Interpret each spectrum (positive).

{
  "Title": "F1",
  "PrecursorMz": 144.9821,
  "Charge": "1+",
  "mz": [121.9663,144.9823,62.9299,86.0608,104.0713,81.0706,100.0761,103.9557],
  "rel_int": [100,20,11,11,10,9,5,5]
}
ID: No confident match or formula. Retention time: 11.9 min. CE 35.

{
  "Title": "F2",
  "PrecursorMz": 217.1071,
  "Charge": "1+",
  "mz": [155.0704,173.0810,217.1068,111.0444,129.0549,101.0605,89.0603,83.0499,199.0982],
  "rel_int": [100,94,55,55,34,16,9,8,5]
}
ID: Tentatively Lactone G (AA-DEG), O=C1CCCCC(=O)OCCOCCO1 (C10H16O5, [M+H]+). Confidence 0.62. Retention time: 12.2 min. CE 35.
Ranked candidates for C10H16O5 [M+H]+: 0.62 Lactone G (AA-DEG), O=C1CCCCC(=O)OCCOCCO1 | 0.38 other
Peak formulas, by exact mass: 217.1068 = C10H17O5+ precursor | 199.0982 = C10H15O4+ (H2O lost) | 173.0810 = C8H13O4+ (C2H4O lost) | 155.0704 = C8H11O3+ (C2H6O2 lost) | 129.0549 = C6H9O3+ (C4H8O2 lost) | 111.0444 = C6H7O2+ | 101.0605 = C5H9O2+ | 89.0603 = C4H9O2+ | 83.0499 = C5H7O+

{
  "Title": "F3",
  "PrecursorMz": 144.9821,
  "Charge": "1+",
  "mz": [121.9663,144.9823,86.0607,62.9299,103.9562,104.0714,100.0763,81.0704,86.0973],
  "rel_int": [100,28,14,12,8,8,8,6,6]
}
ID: Reads as inorganic or metal-containing ion. Confidence 0.80. Retention time: 11.2 min. CE 35.

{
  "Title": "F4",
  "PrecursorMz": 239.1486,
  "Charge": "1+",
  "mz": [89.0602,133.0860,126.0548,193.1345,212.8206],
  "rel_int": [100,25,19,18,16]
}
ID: Tentatively pentaethylene glycol, OCCOCCOCCOCCOCCO (C10H22O6, [M+H]+). Confidence 0.59. The spectrum may be mixed. Retention time: 11.7 min. CE 35.
Ranked candidates for C10H22O6 [M+H]+: 0.59 pentaethylene glycol, OCCOCCOCCOCCOCCO | 0.41 other
Peak formulas, by exact mass: 133.0860 = C6H13O3+ | 89.0602 = C4H9O2+

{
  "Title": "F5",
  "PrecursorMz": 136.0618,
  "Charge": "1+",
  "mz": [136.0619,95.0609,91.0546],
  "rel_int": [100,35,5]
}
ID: Tentative composition C5H6N5+. This spectrum alone may not be enough to confirm it. Retention time: 12.3 min. CE 35.

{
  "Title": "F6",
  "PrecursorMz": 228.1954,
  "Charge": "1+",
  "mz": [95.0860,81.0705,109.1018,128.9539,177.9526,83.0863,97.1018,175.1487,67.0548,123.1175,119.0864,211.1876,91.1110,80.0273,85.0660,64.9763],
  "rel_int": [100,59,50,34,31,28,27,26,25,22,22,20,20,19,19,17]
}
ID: Tentative composition C13H26NO2+. Confidence 0.81. Retention time: 11.1 min. CE 35.
Peak formulas, by exact mass: 175.1487 = C13H19+ (2 H2O + NH3 lost) | 123.1175 = C9H15+ | 119.0864 = C9H11+ | 109.1018 = C8H13+ | 97.1018 = C7H13+ | 95.0860 = C7H11+ | 85.0660 = C5H9O+ | 83.0863 = C6H11+ | 81.0705 = C6H9+ | 80.0273 = C5H4O+• | 67.0548 = C5H7+

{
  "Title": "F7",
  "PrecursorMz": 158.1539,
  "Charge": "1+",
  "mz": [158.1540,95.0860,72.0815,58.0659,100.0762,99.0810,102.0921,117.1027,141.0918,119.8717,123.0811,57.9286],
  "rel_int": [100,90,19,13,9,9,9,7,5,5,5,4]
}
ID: C9H20NO+; most likely C9H19NO as [M+H]+. No structure assigned. Confidence 0.73. The spectrum may be mixed. Retention time: 11.5 min. CE 35.
Peak formulas, by exact mass: 158.1540 = C9H20NO+ precursor | 102.0921 = C5H12NO+ (C4H8 lost) | 100.0762 = C5H10NO+ (C4H10 lost) | 99.0810 = C6H11O+ (C3H9N lost) | 95.0860 = C7H11+ (C2H9NO lost) | 72.0815 = C4H10N+ (C5H10O lost) | 58.0659 = C3H8N+

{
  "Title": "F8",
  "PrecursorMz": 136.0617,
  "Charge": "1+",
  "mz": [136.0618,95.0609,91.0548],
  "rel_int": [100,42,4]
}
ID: Small ions: 95.0609 C5H7N2+, 91.0548 C7H7+. Retention time: 11.2 min. CE 35.

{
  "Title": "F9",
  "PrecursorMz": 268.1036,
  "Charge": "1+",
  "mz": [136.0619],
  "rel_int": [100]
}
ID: Tentative composition C10H14N5O4+. Confidence 0.60. Retention time: 11.5 min. CE 35.
Ranked candidates for C10H13N5O4 [M+H]+: 0.34 Adenosine, Nc1ncnc2c1ncn2C1OC(CO)C(O)C1O | 0.66 other

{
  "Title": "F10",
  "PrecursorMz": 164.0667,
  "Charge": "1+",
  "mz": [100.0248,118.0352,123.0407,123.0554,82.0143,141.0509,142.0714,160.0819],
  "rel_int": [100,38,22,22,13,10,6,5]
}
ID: Probably not a sample metabolite as such: magnesium adduct ion, MgC6H10N3O+. Confidence 0.56. Retention time: 11.4 min. CE 35.

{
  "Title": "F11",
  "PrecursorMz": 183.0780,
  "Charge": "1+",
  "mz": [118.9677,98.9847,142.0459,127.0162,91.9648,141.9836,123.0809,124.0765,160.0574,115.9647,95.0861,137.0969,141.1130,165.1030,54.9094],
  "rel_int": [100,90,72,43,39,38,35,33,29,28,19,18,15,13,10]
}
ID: Ion formula C6H16O4P+; adduct and structure open. Some main peaks are unassigned, so the spectrum may be mixed. The spectrum may be mixed. Retention time: 11.2 min. CE 35.

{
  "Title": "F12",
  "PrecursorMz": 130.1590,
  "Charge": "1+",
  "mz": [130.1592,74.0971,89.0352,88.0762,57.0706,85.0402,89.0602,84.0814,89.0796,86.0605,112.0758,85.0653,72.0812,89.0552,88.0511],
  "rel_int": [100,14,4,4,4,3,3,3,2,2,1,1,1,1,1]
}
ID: Ion formula C8H20N+; adduct and structure open. Retention time: 12.1 min. CE 35.

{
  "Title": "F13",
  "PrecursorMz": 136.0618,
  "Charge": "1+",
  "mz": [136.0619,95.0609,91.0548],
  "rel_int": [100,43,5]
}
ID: Small ions: 95.0609 C5H7N2+, 91.0548 C7H7+. Retention time: 11.6 min. CE 35.

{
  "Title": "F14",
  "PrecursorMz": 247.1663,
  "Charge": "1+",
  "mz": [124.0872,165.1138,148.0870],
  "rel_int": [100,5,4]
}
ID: Tentative composition C12H19N6+. Confidence 0.74. Retention time: 11.6 min. CE 35.
Peak formulas, by exact mass: 165.1138 = C8H13N4+ (C4H6N2 lost) | 148.0870 = C8H10N3+ (C4H9N3 lost) | 124.0872 = C6H10N3+

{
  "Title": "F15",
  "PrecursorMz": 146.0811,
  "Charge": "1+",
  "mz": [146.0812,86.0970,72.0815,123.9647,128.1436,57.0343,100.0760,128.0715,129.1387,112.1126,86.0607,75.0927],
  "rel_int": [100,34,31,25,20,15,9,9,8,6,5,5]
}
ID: C6H12NO3+; most likely C6H11NO3 as [M+H]+. No structure assigned. Confidence 0.83. The spectrum may be mixed. Retention time: 12.4 min. CE 35.
Ranked candidates for C6H11NO3 [M+H]+: 0.10 N-Propionylalanine, CCC(=O)NC(C)C(=O)O | 0.90 other
Peak formulas, by exact mass: 146.0812 = C6H12NO3+ precursor | 128.0715 = C6H10NO2+ (H2O lost) | 100.0760 = C5H10NO+ (CH2O2 lost) | 86.0607 = C4H8NO+ (C2H4O2 lost) | 72.0815 = C4H10N+ (C2H2O3 lost) | 57.0343 = C3H5O+ (C3H7NO2 lost)

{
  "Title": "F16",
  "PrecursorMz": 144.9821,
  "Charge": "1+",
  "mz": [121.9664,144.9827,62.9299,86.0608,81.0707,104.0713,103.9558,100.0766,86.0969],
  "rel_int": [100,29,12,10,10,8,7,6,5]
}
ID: Tentative composition C2H7ClO3P+. Some main peaks are unassigned, so the spectrum may be mixed. Retention time: 12.4 min. CE 35.

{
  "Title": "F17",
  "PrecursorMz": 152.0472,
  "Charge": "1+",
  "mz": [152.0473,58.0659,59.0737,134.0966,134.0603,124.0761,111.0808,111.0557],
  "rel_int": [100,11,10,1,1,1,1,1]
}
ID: Tentative composition C6H11KNO+. Another ion of the same compound would help confirm this. Confidence 0.85. Retention time: 12.1 min. CE 35.
Peak formulas, by exact mass: 152.0473 = C6H11KNO+ precursor | 58.0659 = C3H8N+ (C3H3KO lost)

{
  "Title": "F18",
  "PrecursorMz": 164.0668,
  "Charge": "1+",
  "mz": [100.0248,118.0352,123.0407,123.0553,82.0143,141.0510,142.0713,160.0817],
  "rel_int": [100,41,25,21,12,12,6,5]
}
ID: Probably not a sample metabolite as such: magnesium adduct ion, MgC6H10N3O+. Confidence 0.56. Retention time: 12.1 min. CE 35.

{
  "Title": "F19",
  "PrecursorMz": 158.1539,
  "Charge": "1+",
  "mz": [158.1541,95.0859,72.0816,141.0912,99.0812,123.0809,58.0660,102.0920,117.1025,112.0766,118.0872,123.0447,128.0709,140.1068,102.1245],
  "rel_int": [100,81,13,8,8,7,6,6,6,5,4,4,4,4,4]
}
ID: C9H20NO+; most likely C9H19NO as [M+H]+. No structure assigned. Confidence 0.72. Retention time: 12.3 min. CE 35.
Peak formulas, by exact mass: 158.1541 = C9H20NO+ precursor | 102.0920 = C5H12NO+ (C4H8 lost) | 99.0812 = C6H11O+ (C3H9N lost) | 95.0859 = C7H11+ (C2H9NO lost) | 72.0816 = C4H10N+ (C5H10O lost) | 58.0660 = C3H8N+

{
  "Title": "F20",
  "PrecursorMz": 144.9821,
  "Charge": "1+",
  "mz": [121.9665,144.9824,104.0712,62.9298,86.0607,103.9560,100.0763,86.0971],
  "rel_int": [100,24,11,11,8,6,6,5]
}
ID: Reads as inorganic or metal-containing ion. Confidence 0.80. Retention time: 12.8 min. CE 35.

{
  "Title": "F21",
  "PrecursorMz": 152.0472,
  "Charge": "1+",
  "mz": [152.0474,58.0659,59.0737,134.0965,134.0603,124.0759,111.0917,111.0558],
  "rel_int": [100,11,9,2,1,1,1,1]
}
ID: Tentatively Caprolactam, OC1=NCCCCC1 (C6H11NO, [M+K]+). Another ion of the same compound would help confirm this. Confidence 0.54. Retention time: 11.3 min. CE 35.
Peak formulas, by exact mass: 152.0474 = C6H11KNO+ precursor | 58.0659 = C3H8N+ (C3H3KO lost)

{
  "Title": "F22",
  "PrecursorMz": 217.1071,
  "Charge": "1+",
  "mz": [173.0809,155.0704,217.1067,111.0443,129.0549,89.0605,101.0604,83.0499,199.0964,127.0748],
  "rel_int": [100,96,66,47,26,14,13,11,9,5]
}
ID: Tentatively Lactone G (AA-DEG), O=C1CCCCC(=O)OCCOCCO1 (C10H16O5, [M+H]+). Confidence 0.62. Retention time: 11.4 min. CE 35.
Ranked candidates for C10H16O5 [M+H]+: 0.62 Lactone G (AA-DEG), O=C1CCCCC(=O)OCCOCCO1 | 0.38 other
Peak formulas, by exact mass: 217.1067 = C10H17O5+ precursor | 199.0964 = C10H15O4+ (H2O lost) | 173.0809 = C8H13O4+ (C2H4O lost) | 155.0704 = C8H11O3+ (C2H6O2 lost) | 129.0549 = C6H9O3+ (C4H8O2 lost) | 111.0443 = C6H7O2+ | 101.0604 = C5H9O2+ | 89.0605 = C4H9O2+ | 83.0499 = C5H7O+

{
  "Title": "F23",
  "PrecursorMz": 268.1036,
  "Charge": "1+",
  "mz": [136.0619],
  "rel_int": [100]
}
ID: Tentative composition C10H14N5O4+. A better scan would help confirm this. Confidence 0.71. Retention time: 12.2 min. CE 35.

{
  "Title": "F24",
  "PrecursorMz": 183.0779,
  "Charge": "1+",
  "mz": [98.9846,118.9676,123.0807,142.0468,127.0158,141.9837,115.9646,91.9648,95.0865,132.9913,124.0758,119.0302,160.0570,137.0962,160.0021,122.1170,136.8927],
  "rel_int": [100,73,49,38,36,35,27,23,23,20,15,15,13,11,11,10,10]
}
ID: Tentatively Triethyl phosphate, CCOP(=O)(OCC)OCC or a related isomer (C6H15O4P, [M+H]+). Some main peaks are unassigned, so the spectrum may be mixed. The spectrum may be mixed. Retention time: 12.2 min. CE 35.

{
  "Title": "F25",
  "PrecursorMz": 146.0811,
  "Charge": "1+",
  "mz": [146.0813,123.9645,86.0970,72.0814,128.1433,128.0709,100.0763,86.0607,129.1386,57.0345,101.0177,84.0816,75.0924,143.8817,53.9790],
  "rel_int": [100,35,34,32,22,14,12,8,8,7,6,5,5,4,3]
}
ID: C6H12NO3+; most likely C6H11NO3 as [M+H]+. No structure assigned. Confidence 0.82. The spectrum may be mixed. Retention time: 11.4 min. CE 35.
Ranked candidates for C6H11NO3 [M+H]+: 0.10 N-Propionylalanine, CCC(=O)NC(C)C(=O)O | 0.90 other
Peak formulas, by exact mass: 146.0813 = C6H12NO3+ precursor | 128.0709 = C6H10NO2+ (H2O lost) | 100.0763 = C5H10NO+ (CH2O2 lost) | 86.0607 = C4H8NO+ (C2H4O2 lost) | 84.0816 = C5H10N+ (CH2O3 lost) | 72.0814 = C4H10N+ (C2H2O3 lost) | 57.0345 = C3H5O+ (C3H7NO2 lost)

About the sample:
Run details: blank or medium control
MassIVE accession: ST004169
